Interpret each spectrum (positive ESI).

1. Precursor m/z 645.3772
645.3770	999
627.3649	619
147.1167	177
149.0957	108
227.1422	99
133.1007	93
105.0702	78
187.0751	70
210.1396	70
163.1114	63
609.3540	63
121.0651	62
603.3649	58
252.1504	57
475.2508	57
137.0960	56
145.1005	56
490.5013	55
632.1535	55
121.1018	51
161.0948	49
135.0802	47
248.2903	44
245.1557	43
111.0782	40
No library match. No confident formula. Low-mass fragments fit 147.1167 C11H15+, 137.0960 C9H13O+, 133.1007 C10H13+, 121.1018 C9H13+, 121.0651 C8H9O+, 105.0702 C8H9+. Collision energy 27.5.

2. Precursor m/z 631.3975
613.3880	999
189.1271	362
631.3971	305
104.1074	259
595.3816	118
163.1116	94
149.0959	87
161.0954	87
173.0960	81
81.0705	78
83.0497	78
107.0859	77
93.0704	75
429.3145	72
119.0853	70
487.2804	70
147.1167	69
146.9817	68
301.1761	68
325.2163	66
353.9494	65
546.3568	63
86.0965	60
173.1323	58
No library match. No confident formula. Mass differences fit H2O to 613.3880. Low-mass fragments fit 173.1323 C13H17+, 147.1167 C11H15+, 119.0853 C9H11+, 107.0859 C8H11+, 104.1074 C5H14NO+, 93.0704 C7H9+, 86.0965 C5H12N+, 83.0497 C5H7O+, 81.0705 C6H9+. Collision energy 27.5.

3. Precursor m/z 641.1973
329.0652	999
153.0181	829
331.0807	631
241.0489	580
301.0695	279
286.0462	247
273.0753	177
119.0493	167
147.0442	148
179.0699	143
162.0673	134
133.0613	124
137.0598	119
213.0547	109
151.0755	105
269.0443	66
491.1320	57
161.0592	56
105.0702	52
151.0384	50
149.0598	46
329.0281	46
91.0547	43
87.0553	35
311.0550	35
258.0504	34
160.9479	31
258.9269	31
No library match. Tentative formulas, best first: C31H33N2O13+, score 0.10. Low-mass fragments fit 105.0702 C8H9+. Collision energy 27.5.

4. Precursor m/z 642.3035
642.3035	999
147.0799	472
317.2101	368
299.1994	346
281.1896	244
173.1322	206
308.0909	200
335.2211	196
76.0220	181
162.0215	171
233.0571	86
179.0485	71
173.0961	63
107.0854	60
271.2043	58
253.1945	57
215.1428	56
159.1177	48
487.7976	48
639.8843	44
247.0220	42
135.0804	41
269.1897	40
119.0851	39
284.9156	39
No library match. No confident formula. Low-mass fragments fit 173.1322 C13H17+, 159.1177 C12H15+, 135.0804 C9H11O+, 119.0851 C9H11+, 107.0854 C8H11+. Collision energy 27.5.

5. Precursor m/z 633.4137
597.3924	999	C40H53O4+ (2 H2O lost)
615.4030	478	C40H55O5+ (H2O lost)
633.4131	377	precursor
325.2157	240	C22H29O2+
307.2054	184	C22H27O+
173.1322	163	C13H17+
147.1164	128	C11H15+
175.1115	127	C12H15O+
149.0957	121	C10H13O+
133.1012	116	C10H13+
189.1274	108	C13H17O+
107.0859	102	C8H11+
163.1113	101	C11H15O+
159.1164	92	C12H15+
161.0959	91	C11H13O+
173.0958	89	C12H13O+
145.1007	88	C11H13+
135.1166	85	C10H15+
255.1733	73
171.1165	72	C13H15+
121.1016	71	C9H13+
105.0702	69	C8H9+
279.2098	67	C21H27+
289.1954	67	C22H25+
135.0800	65	C9H11O+
131.0856	63	C10H11+
149.1322	55	C11H17+
191.1430	55	C13H19O+
Likely formula C40H56O6 ([M+H]+, ion C40H57O6+). Confidence 0.89. Collision energy 27.5.

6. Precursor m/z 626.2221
137.0595	999	C8H9O2+
578.2020	425	C31H32NO10+ (CH4O2 lost)
251.1058	403	C17H15O2+
311.1273	348	C19H19O4+
175.0753	282	C11H11O2+
161.0594	206	C10H9O2+
124.0391	205	C6H6NO2+
279.1003	165
608.2090	162
106.0290	152	C6H4NO+
149.0598	144	C9H9O2+
219.0803	113	C16H11O+
187.0750	109	C12H11O2+
162.0669	105	C10H10O2+•
247.0756	58	C17H11O2+
268.0813	46	C12H14NO6+
133.0642	38
81.0342	36
309.1098	34
296.1028	32
297.1458	30
94.9814	27
162.0219	27
260.0751	26
85.0290	25
91.0545	25
119.0856	25
69.0340	24
Likely formula C32H35NO12 ([M+H]+, ion C32H36NO12+). Confidence 0.76. Collision energy 27.5.

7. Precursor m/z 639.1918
331.0808	999	C17H15O7+
315.0494	86	C16H11O7+
316.0573	52
639.1916	44	precursor
270.0516	25
Tentatively Tricin 7-rutinoside, COc1cc(-c2cc(=O)c3c(O)cc(OC4OC(COC5OC(C)C(O)C(O)C5O)C(O)C(O)C4O)cc3o2)cc(OC)c1O or a related isomer (C29H34O16, [M+H]+). Confidence 0.53. Collision energy 27.5.
Possible structures for C29H34O16 [M+H]+ (probability): Tricin 7-rutinoside, COc1cc(-c2cc(=O)c3c(O)cc(OC4OC(COC5OC(C)C(O)C(O)C5O)C(O)C(O)C4O)cc3o2)cc(OC)c1O, p=34% | not listed, p=66%

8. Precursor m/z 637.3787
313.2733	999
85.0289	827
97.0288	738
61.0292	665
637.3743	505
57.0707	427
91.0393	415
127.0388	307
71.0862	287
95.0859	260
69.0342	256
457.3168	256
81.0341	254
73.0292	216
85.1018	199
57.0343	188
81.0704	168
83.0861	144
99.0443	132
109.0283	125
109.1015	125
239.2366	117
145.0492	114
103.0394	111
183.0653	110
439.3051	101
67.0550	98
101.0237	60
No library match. Tentative formulas, best first: C31H57O13+, score 0.58. If right, neutral C31H56O13, [M+H]+. If C31H57O13+: peaks explained: 457.3168 C25H45O7+, 439.3051 C25H43O6+, 313.2733 C19H37O3+, 239.2366 C16H31O+, 183.0653 C9H11O4+, 145.0492 C6H9O4+, 127.0388 C6H7O3+, 109.1015 C8H13+, 109.0283 C6H5O2+, 103.0394 C4H7O3+, 101.0237 C4H5O3+, 99.0443 C5H7O2+, 97.0288 C5H5O2+, 95.0859 C7H11+, 91.0393 C3H7O3+, 85.1018 C6H13+, 85.0289 C4H5O2+, 83.0861 C6H11+, 81.0704 C6H9+, 81.0341 C5H5O+, 73.0292 C3H5O2+, 71.0862 C5H11+, 69.0342 C4H5O+, 67.0550 C5H7+, 61.0292 C2H5O2+, 57.0707 C4H9+, 57.0343 C3H5O+. Mass differences fit C6H12O6 to 457.3168, C12H20O10 to 313.2733. Collision energy 27.5.

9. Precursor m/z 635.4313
599.4089	999	C40H55O4+ (2 H2O lost)
617.4180	326	C40H57O5+ (H2O lost)
635.4262	252	precursor
133.1011	246	C10H13+
463.2857	191	C30H39O4+
163.1117	182	C11H15O+
309.2208	175	C22H29O+
175.1483	161	C13H19+
175.1119	124	C12H15O+
173.1322	121	C13H17+
159.1172	116	C12H15+
147.1169	115	C11H15+
123.1168	112	C9H15+
161.0962	109	C11H13O+
121.1014	105	C9H13+
95.0860	102	C7H11+
189.1274	102	C13H17O+
135.0804	60	C9H11O+
173.0957	57	C12H13O+
81.0705	49	C6H9+
135.1166	49	C10H15+
119.0862	47	C9H11+
107.0856	44	C8H11+
199.1117	44	C14H15O+
291.2114	44	C22H27+
213.1277	43	C15H17O+
105.0701	42	C8H9+
161.1333	42	C12H17+
Likely formula C40H58O6 ([M+H]+, ion C40H59O6+). Confidence 0.82. Collision energy 27.5.

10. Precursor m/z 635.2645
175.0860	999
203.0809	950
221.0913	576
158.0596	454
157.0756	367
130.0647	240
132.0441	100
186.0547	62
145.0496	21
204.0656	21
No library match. Tentative formulas, best first: C27H43N2O15+, score 0.27. Low-mass fragments fit 157.0756 C10H9N2+, 130.0647 C9H8N+. Collision energy 27.5.

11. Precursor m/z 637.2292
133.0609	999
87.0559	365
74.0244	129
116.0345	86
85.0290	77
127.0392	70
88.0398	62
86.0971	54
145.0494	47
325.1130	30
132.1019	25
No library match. Tentative formulas, best first: C22H41N2O19+, score 0.16. Low-mass fragments fit 127.0392 C6H7O3+, 116.0345 C4H6NO3+, 88.0398 C3H6NO2+, 87.0559 C3H7N2O+, 86.0971 C5H12N+, 85.0290 C4H5O2+. Collision energy 27.5.

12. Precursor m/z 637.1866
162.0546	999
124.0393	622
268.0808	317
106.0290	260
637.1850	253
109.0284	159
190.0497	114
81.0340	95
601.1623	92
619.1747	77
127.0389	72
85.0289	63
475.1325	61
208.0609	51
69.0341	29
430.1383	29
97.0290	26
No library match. Tentative formulas, best first: C28H33N2O15+, score 0.78. If right, neutral C28H32N2O15, [M+H]+. If C28H33N2O15+: main product ions: 619.1747 C28H31N2O14+, 268.0808 C12H14NO6+, 208.0609 C10H10NO4+, 190.0497 C10H8NO3+, 162.0546 C9H8NO2+, 127.0389 C6H7O3+, 124.0393 C6H6NO2+, 109.0284 C6H5O2+, 106.0290 C6H4NO+, 85.0289 C4H5O2+, 81.0340 C5H5O+. Collision energy 27.5.

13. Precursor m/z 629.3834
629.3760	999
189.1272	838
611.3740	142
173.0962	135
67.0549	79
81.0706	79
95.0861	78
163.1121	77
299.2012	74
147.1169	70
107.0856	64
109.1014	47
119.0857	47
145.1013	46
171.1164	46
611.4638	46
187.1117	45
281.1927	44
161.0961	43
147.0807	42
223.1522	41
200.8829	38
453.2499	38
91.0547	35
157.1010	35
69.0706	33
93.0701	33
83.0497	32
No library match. Tentative formulas, best first: C40H53O6+, score 0.89. If C40H53O6+: peaks explained: 611.3740 C40H51O5+, 299.2012 C20H27O2+, 189.1272 C13H17O+, 187.1117 C13H15O+, 173.0962 C12H13O+, 171.1164 C13H15+, 163.1121 C11H15O+, 161.0961 C11H13O+, 157.1010 C12H13+, 147.1169 C11H15+, 147.0807 C10H11O+, 145.1013 C11H13+, 119.0857 C9H11+, 109.1014 C8H13+, 107.0856 C8H11+, 95.0861 C7H11+, 91.0547 C7H7+, 81.0706 C6H9+, 67.0549 C5H7+. Mass differences fit H2O to 611.3740. Collision energy 27.5.

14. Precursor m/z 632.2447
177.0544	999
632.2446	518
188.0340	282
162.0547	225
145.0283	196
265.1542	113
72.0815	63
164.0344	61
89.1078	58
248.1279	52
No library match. Tentative formulas, best first: C30H38N3O12+, score 0.16. Low-mass fragments fit 89.1078 C4H13N2+, 72.0815 C4H10N+. Collision energy 27.5.

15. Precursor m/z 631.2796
127.0390	999	C6H7O3+
109.0288	465	C6H5O2+
85.0289	389	C4H5O2+
103.0393	355	C4H7O3+
99.0445	317	C5H7O2+
145.0497	284	C6H9O4+
81.0341	238	C5H5O+
97.0288	184	C5H5O2+
433.1330	163
73.0655	159	C4H9O+
162.0553	159
69.0341	95	C4H5O+
562.6198	90
187.0599	69	C8H11O5+
451.1430	59
282.0292	55
73.0291	53	C3H5O2+
259.1180	51	C12H19O6+
289.0904	49
481.2588	46
136.8192	40
111.0435	37
58.0494	33
Best ion formula, uncertain: C26H47O17+. Confidence 0.74. Collision energy 27.5.

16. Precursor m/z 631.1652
469.1125	999	C24H21O10+
315.0862	333	C17H15O6+
423.0706	143	C22H15O9+
437.0862	88	C23H17O9+
315.0498	78	C16H11O7+
85.0288	74	C4H5O2+
316.0594	57
467.0966	55	C24H19O10+
155.0338	52	C7H7O4+
69.0342	49	C4H5O+
127.0391	47	C6H7O3+
314.0782	47
153.0179	43	C7H5O4+
454.0884	35
Best ion formula, uncertain: C30H31O15+. Confidence 0.67. Collision energy 27.5.

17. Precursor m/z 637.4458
637.4468	999	precursor
583.4142	664	C40H55O3+ (3 H2O lost)
133.1011	652	C10H13+
601.4260	599	C40H57O4+ (2 H2O lost)
309.2207	517	C22H29O+
175.1482	435	C13H19+
619.4383	371	C40H59O5+ (H2O lost)
147.1165	350	C11H15+
121.1012	299	C9H13+
565.4026	296	C40H53O2+ (H8O4 lost)
123.1168	260	C9H15+
159.1165	254	C12H15+
105.0701	249	C8H9+
119.0857	239	C9H11+
291.2101	229	C22H27+
107.0857	226	C8H11+
135.1171	220	C10H15+
161.0958	206	C11H13O+
161.1321	185	C12H17+
173.1326	177	C13H17+
199.1488	175	C15H19+
95.0860	172	C7H11+
109.1014	164	C8H13+
175.1120	161	C12H15O+
201.1270	161	C14H17O+
215.1438	154	C15H19O+
189.1275	144	C13H17O+
163.1114	142	C11H15O+
Likely formula C40H60O6 ([M+H]+, ion C40H61O6+). Confidence 0.82. Collision energy 27.5.

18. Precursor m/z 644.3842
303.2530	999	C17H35O4+
285.2417	588	C17H33O3+
71.0862	530	C5H11+
57.0706	519	C4H9+
85.1016	338	C6H13+
95.0860	322	C7H11+
81.0704	276	C6H9+
211.2055	259	C14H27O+
85.0288	255	C4H5O2+
91.0393	156	C3H7O3+
109.1015	134	C8H13+
69.0706	129	C5H9+
61.0291	115	C2H5O2+
97.0287	112	C5H5O2+
163.0595	110	C6H11O5+
83.0860	107	C6H11+
97.1014	99	C7H13+
67.0550	97	C5H7+
145.0489	89	C6H9O4+
93.8795	65
403.6569	63
326.3831	62
57.9307	61
108.8980	60
53.9120	55
Best ion formula, uncertain: C29H58NO14+. Collision energy 27.5.

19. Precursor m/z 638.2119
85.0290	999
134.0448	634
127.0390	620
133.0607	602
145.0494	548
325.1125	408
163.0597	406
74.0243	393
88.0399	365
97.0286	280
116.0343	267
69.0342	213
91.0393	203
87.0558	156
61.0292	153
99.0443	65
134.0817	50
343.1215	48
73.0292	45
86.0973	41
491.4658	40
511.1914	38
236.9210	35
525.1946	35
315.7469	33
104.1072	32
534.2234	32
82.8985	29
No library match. No confident formula. Low-mass fragments fit 127.0390 C6H7O3+, 116.0343 C4H6NO3+, 99.0443 C5H7O2+, 97.0286 C5H5O2+, 91.0393 C3H7O3+, 88.0399 C3H6NO2+, 87.0558 C3H7N2O+, 85.0290 C4H5O2+, 74.0243 C2H4NO2+, 69.0342 C4H5O+, 61.0292 C2H5O2+. Collision energy 27.5.

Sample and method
Source given for the study: Oryza sativa
MS platform: Q Exactive
Data set: Reference metabolome of Oryza sativa, several tissues, redundant spectra removed
